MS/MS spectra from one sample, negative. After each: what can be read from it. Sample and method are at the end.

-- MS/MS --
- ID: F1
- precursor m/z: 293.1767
112.9072,6
182.0063,6
188.9412,9
192.1160,11 <C12H16O2-•>
212.8761,5
218.0965,4
220.1470,39 <C14H20O2-•>
221.1545,100 <C14H21O2- loss of C3H4O2>
222.1582,15
236.1066,48
237.1116,6
Tentatively CC(C)(C)C1=CC(O)(CCC(=O)O)C=C(C(C)(C)C)C1=O or a related isomer (C17H26O4, [M-H]-). Confidence 0.51. It comes off at 826 s.
Possible structures for C17H26O4 [M-H]- (probability): CC(C)(C)C1=CC(O)(CCC(=O)O)C=C(C(C)(C)C)C1=O: 0.33; 2-(3,5-ditert-butyl-4-hydroxyphenoxy)propanoic acid, CC(Oc1cc(C(C)(C)C)c(O)c(C(C)(C)C)c1)C(=O)O: 0.10; none of these: 0.57

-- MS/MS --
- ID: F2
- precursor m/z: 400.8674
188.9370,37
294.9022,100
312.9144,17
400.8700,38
Likely inorganic or metal-containing ion. Confidence 0.80. It comes off at 894 s.

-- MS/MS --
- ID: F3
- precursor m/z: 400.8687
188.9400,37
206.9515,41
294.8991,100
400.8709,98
Likely inorganic or metal-containing ion. Confidence 0.80. It comes off at 895 s.

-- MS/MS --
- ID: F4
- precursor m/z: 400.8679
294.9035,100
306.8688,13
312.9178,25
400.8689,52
Likely inorganic or metal-containing ion. A better scan would help confirm this. Confidence 0.78. It comes off at 898 s.

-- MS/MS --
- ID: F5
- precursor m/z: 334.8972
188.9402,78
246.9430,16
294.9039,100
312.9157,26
Likely inorganic or metal-containing ion. Confidence 0.80. It comes off at 898 s.

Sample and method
Species: Asparagopsis taxiformis
Instrument: Bruker timsTOF
Sample metadata: time: Winter; material: gametophyte thalli; sampling year: 2023; fractiontype: B'; site: Shikmona
Study: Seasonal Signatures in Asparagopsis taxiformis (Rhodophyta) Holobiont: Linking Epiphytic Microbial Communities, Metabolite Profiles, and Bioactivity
